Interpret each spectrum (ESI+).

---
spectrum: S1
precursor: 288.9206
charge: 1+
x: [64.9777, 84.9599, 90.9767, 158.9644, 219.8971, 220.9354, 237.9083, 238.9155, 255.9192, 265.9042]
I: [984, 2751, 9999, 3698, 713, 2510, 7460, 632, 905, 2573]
Reads as inorganic or metal-containing ion. (p = 0.80). RT = 312 s

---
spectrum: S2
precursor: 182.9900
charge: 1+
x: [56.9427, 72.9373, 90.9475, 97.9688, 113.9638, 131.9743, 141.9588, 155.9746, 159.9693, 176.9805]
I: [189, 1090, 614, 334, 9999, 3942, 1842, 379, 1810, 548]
Reads as inorganic or metal-containing ion. (p = 0.80). RT = 275 s

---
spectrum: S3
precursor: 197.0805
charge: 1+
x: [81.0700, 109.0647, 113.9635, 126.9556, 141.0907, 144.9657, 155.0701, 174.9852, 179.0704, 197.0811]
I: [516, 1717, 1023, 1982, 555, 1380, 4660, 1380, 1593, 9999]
Ion C10H13O4+, likely [M+H]+ of C10H12O4; structure open. (p = 0.81). RT = 301 s.
Fragment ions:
  81.0700 C6H9+ (C4H4O4 lost)
  109.0647 C7H9O+ (C3H4O3 lost)
  141.0907 C8H13O2+ (C2O2 lost)
  155.0701 C8H11O3+ (C2H2O lost)
  179.0704 C10H11O3+ (H2O lost)
  197.0811 precursor

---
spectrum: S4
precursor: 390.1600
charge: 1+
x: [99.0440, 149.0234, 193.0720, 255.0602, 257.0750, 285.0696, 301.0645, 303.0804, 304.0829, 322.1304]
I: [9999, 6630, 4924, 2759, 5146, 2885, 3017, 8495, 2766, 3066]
Low-mass fragments fit 99.0440 C5H7O2+. RT = 298 s

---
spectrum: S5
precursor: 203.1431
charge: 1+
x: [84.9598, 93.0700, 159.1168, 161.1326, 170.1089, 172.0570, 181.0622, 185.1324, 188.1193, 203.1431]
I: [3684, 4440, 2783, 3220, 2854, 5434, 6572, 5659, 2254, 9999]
The ion is C14H19O+. (p = 0.99). RT = 304 s.
Fragment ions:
  93.0700 C7H9+ (C7H10O lost)
  159.1168 C12H15+ (C2H4O lost)
  161.1326 C12H17+ (C2H2O lost)
  170.1089 C13H14+•
  185.1324 C14H17+ (H2O lost)
  188.1193 C13H16O+•
  203.1431 precursor

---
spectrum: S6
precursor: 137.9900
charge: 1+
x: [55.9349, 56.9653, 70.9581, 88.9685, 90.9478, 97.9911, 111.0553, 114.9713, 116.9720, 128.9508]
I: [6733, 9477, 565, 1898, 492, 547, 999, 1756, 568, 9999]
Reads as inorganic or metal-containing ion. (p = 0.80). RT = 315 s

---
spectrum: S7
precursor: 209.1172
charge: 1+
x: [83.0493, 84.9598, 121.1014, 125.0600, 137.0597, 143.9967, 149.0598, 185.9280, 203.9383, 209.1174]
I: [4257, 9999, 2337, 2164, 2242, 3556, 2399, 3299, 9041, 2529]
The ion is C12H17O3+. A better scan would help confirm this. RT = 304 s

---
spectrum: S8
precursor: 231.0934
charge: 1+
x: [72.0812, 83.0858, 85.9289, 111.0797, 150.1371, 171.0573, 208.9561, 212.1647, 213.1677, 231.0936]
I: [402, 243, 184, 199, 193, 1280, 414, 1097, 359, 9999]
Low-mass fragments fit 72.0812 C4H10N+. RT = 286 s

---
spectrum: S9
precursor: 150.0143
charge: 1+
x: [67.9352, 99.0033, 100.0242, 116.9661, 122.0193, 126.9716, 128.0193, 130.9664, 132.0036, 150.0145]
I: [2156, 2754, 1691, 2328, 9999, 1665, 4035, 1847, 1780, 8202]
Mass differences fit H2O to 132.0036, CO to 122.0193. RT = 296 s

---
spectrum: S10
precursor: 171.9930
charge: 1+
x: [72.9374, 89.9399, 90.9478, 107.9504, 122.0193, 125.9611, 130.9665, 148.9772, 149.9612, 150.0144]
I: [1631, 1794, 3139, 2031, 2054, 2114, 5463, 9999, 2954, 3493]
Reads as inorganic or metal-containing ion. (p = 0.80). RT = 311 s

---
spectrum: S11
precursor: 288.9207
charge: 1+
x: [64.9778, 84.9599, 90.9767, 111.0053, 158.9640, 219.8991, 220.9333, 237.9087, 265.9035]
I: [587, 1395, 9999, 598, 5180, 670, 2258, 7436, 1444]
Reads as inorganic or metal-containing ion. (p = 0.80). RT = 289 s

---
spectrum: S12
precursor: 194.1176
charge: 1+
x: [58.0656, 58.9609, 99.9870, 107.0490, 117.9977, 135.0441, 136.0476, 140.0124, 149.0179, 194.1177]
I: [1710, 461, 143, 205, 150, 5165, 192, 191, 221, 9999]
Tentatively (4-carboxyphenyl)methyl-trimethylazanium, C[N+](C)(C)Cc1ccc(C(=O)O)cc1 (C11H16NO2, [M]+). (p = 0.56). RT = 309 s.
Ranked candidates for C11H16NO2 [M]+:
  (4-carboxyphenyl)methyl-trimethylazanium, C[N+](C)(C)Cc1ccc(C(=O)O)cc1 0.56
  (3-carboxyphenyl)methyl-trimethylazanium, C[N+](C)(C)Cc1cccc(C(=O)O)c1 0.06
  not listed 0.38
Fragment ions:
  58.0656 C3H8N+ (C8H8O2 lost)
  135.0441 C8H7O2+ (C3H9N lost)
  194.1177 precursor

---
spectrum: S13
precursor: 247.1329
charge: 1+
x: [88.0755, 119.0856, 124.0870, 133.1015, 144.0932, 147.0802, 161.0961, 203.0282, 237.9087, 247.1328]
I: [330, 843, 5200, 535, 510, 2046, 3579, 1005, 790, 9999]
Tentative composition C15H19O3+. (p = 0.90). RT = 287 s.
Ranked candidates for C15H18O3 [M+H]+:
  Leucodin, CC1=CC(=O)C2=C(C)CCC3C(C)C(=O)OC3C12 0.23
  CC(=O)CC12CC(=O)C(C)C1C1CC=CC1C2=O 0.11
  CC1=CC(=O)C2C(C)=CC3OC(=O)C(C)C3CC12 0.10
  not listed 0.56
Fragment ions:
  119.0856 C9H11+ (C6H8O3 lost)
  133.1015 C10H13+ (C5H6O3 lost)
  147.0802 C10H11O+ (C5H8O2 lost)
  161.0961 C11H13O+ (C4H6O2 lost)
  247.1328 precursor

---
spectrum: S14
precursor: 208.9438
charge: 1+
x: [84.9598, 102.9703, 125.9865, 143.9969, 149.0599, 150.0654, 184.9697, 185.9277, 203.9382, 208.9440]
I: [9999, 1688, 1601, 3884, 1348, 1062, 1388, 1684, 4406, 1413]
Reads as inorganic or metal-containing ion. (p = 0.80). RT = 273 s

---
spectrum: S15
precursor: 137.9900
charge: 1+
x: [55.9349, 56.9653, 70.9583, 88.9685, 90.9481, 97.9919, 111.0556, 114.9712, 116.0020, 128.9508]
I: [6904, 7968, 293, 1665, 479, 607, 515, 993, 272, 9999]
Reads as inorganic or metal-containing ion. (p = 0.80). RT = 294 s

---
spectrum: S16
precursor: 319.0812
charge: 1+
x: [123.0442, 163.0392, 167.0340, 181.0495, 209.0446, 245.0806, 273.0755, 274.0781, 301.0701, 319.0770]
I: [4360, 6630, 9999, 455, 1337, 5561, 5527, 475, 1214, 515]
Tentatively COc1cc(O)c2c(c1)OC(c1ccc(O)c(O)c1)C(O)C2=O (C16H14O7, [M+H]+). Likely class: Flavonoids. (p = 0.57). RT = 278 s.
Ranked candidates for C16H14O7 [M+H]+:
  COc1cc(O)c2c(c1)OC(c1ccc(O)c(O)c1)C(O)C2=O 0.57
  Cc1c(O)cc2c(c1O)C(=O)C(O)C(c1ccc(O)c(O)c1)O2 0.11
  Cc1c(O)cc(O)c2c1OC(c1ccc(O)c(O)c1)C(O)C2=O 0.05
  not listed 0.27
Fragment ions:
  123.0442 C7H7O2+ (C9H8O5 lost)
  163.0392 C9H7O3+ (C7H8O4 lost)
  167.0340 C8H7O4+ (C8H8O3 lost)
  181.0495 C9H9O4+ (C7H6O3 lost)
  209.0446 C10H9O5+ (C6H6O2 lost)
  245.0806 C14H13O4+ (C2H2O3 lost)
  273.0755 C15H13O5+ (CH2O2 lost)
  301.0701 C16H13O6+ (H2O lost)

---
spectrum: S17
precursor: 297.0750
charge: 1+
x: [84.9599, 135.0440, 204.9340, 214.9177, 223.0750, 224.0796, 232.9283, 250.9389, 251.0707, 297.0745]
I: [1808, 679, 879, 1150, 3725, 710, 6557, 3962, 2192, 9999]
Tentative composition C17H13O5+. RT = 309 s

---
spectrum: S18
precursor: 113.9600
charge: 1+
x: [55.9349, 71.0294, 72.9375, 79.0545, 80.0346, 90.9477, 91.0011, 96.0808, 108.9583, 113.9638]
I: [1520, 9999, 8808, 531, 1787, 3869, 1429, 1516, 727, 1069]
Unknown. RT = 297 s

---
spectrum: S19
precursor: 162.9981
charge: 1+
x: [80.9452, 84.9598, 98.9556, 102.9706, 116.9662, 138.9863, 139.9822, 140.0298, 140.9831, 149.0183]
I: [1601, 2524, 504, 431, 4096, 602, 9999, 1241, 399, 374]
Reads as inorganic or metal-containing ion. (p = 0.80). RT = 292 s

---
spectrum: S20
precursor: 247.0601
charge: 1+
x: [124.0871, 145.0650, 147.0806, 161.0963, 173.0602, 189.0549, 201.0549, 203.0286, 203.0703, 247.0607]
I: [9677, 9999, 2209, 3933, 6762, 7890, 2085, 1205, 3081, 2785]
Ion C13H11O5+, likely [M+H]+ of C13H10O5; structure open. (p = 0.80). RT = 277 s.
Ranked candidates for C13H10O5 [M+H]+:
  O=C1OCC2C(=O)c3cc4c(cc3CC12)OCO4 0.26
  O=C1OCC2C3OC(c4cc5c(cc43)OCO5)C12 0.24
  not listed 0.50
Fragment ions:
  145.0650 C10H9O+ (C3H2O4 lost)
  147.0806 C10H11O+ (C3O4 lost)
  173.0602 C11H9O2+ (C2H2O3 lost)
  189.0549 C11H9O3+ (C2H2O2 lost)
  201.0549 C12H9O3+ (CH2O2 lost)
  203.0703 C12H11O3+ (CO2 lost)
  247.0607 precursor

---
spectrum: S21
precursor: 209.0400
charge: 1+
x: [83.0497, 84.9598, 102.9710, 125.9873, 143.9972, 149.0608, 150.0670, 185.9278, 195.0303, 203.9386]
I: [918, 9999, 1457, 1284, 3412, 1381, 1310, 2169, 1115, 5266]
Likely calcium adduct ion: CaC5H15NO3S+. (p = 0.68). RT = 307 s

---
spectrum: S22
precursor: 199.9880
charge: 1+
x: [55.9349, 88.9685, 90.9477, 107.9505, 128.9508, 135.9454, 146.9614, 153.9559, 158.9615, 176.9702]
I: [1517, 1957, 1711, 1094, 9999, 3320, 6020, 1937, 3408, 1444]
Reads as inorganic or metal-containing ion. (p = 0.80). RT = 285 s

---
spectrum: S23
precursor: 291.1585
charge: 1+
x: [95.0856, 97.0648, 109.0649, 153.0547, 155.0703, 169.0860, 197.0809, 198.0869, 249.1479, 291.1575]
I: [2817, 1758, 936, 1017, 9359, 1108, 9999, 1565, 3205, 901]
Ion C17H23O4+, likely [M+H]+ of C17H22O4; structure open. Likely class: Pyrans. (p = 0.82). RT = 306 s.
Fragment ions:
  95.0856 C7H11+ (C10H12O4 lost)
  97.0648 C6H9O+ (C11H14O3 lost)
  109.0649 C7H9O+ (C10H14O3 lost)
  153.0547 C8H9O3+ (C9H14O lost)
  155.0703 C8H11O3+ (C9H12O lost)
  169.0860 C9H13O3+ (C8H10O lost)
  197.0809 C10H13O4+ (C7H10 lost)
  249.1479 C15H21O3+ (C2H2O lost)
  291.1575 precursor

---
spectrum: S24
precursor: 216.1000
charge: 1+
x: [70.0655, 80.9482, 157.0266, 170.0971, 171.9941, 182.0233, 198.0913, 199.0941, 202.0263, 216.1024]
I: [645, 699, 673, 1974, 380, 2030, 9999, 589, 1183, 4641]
The ion is C11H15NNaO2+. This ion alone may not settle the call. RT = 316 s

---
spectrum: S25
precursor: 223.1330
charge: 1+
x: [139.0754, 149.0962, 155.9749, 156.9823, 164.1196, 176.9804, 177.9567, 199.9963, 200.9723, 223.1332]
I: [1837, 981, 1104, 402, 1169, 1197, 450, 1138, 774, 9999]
Tentative composition C13H19O3+. A better scan would help confirm this. RT = 304 s

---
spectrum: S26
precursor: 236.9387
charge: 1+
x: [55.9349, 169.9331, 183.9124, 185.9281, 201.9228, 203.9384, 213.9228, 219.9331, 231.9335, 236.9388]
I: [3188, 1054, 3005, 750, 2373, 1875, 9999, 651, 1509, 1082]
Reads as inorganic or metal-containing ion. (p = 0.80). RT = 311 s

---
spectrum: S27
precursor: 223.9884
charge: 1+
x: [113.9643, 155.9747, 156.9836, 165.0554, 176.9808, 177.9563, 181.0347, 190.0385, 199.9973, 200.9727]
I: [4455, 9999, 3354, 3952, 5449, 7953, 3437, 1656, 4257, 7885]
Reads as inorganic or metal-containing ion. (p = 0.80). RT = 315 s

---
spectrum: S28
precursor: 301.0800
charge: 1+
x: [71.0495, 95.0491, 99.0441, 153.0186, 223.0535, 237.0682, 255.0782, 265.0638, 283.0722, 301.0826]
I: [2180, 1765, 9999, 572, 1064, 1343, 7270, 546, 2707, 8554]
Low-mass fragments fit 99.0441 C5H7O2+, 95.0491 C6H7O+, 71.0495 C4H7O+. RT = 294 s

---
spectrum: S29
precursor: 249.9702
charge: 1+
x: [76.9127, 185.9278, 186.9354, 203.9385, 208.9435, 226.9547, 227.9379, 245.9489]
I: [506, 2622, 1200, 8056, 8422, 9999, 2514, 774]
Reads as inorganic or metal-containing ion. (p = 0.80). RT = 273 s

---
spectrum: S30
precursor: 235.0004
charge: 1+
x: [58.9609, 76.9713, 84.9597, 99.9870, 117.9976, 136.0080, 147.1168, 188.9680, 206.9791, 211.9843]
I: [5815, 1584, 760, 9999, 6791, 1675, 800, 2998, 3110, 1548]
Reads as inorganic or metal-containing ion. (p = 0.80). RT = 309 s

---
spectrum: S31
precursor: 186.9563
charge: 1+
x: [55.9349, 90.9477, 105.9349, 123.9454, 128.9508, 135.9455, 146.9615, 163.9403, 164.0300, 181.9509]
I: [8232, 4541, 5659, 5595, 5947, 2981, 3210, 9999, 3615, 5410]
Reads as inorganic or metal-containing ion. (p = 0.80). RT = 285 s

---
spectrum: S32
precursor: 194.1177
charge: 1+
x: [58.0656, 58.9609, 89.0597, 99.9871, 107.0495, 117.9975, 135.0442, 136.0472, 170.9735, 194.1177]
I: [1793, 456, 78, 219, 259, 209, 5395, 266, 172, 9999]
Tentatively (4-carboxyphenyl)methyl-trimethylazanium, C[N+](C)(C)Cc1ccc(C(=O)O)cc1 (C11H16NO2, [M]+). (p = 0.56). RT = 277 s.
Ranked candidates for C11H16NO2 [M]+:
  (4-carboxyphenyl)methyl-trimethylazanium, C[N+](C)(C)Cc1ccc(C(=O)O)cc1 0.56
  (3-carboxyphenyl)methyl-trimethylazanium, C[N+](C)(C)Cc1cccc(C(=O)O)c1 0.06
  not listed 0.38
Fragment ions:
  58.0656 C3H8N+ (C8H8O2 lost)
  107.0495 C7H7O+ (C4H9NO lost)
  135.0442 C8H7O2+ (C3H9N lost)
  194.1177 precursor

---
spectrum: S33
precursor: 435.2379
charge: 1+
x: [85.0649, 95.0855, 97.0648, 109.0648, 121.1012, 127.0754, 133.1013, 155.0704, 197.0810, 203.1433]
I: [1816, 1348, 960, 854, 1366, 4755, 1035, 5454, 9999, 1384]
[M+H]+ of C24H34O7; probably Verrucosidinol, COc1c(C)c(C(C)(O)C(O)C(C)=CC(C)=CC2(C)OC(C)C3(C)OC23)oc(=O)c1C or a near isomer. Likely class: Pyrans. (p = 0.74). RT = 306 s.
Ranked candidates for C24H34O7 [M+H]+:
  Penicyrone B, COc1c(C)c(C(C)(O)C=C(C)C(O)C(C)=CC2(C)OC(C)C3(C)OC23)oc(=O)c1C 0.30
  Verrucosidinol, COc1c(C)c(C(C)(O)C(O)C(C)=CC(C)=CC2(C)OC(C)C3(C)OC23)oc(=O)c1C 0.10
  Methyl norpenicyrone, COc1cc(=O)oc(C(C)(O)C=C(C)C(OC)C(C)=CC2(C)OC(C)C3(C)OC23)c1C 0.07
  COc1c(C)c(C(C)=CC(C)=CC(C)(O)C(O)C2(C)OC(C)C3(C)OC32)oc(=O)c1C (in silico) 0.04
  not listed 0.49
Fragment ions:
  85.0649 C5H9O+
  95.0855 C7H11+
  97.0648 C6H9O+
  109.0648 C7H9O+
  121.1012 C9H13+
  127.0754 C7H11O2+
  133.1013 C10H13+
  155.0704 C8H11O3+
  197.0810 C10H13O4+
  203.1433 C14H19O+

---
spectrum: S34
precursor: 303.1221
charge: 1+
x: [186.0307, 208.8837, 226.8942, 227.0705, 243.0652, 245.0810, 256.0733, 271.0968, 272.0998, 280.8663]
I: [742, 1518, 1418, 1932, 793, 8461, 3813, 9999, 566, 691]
Tentative formulas, best first: C17H19O5+ 0.85. If right, neutral C17H18O5, [M+H]+. Assuming C17H19O5+: assigned ions: 271.0968 C16H15O4+, 245.0810 C14H13O4+, 243.0652 C14H11O4+, 227.0705 C14H11O3+. Mass differences fit CH4O to 271.0968. RT = 310 s

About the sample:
Instrument: Q-Exactive plus
Study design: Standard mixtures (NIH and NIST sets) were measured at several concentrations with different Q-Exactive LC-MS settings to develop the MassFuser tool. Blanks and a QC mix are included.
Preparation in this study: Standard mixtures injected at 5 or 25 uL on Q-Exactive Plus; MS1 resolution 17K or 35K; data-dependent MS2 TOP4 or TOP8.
Sample: run type: standard; method: MS1 resolution 35K, TOP4; dose: concentration level 2; material: NIH standard mixture
Project: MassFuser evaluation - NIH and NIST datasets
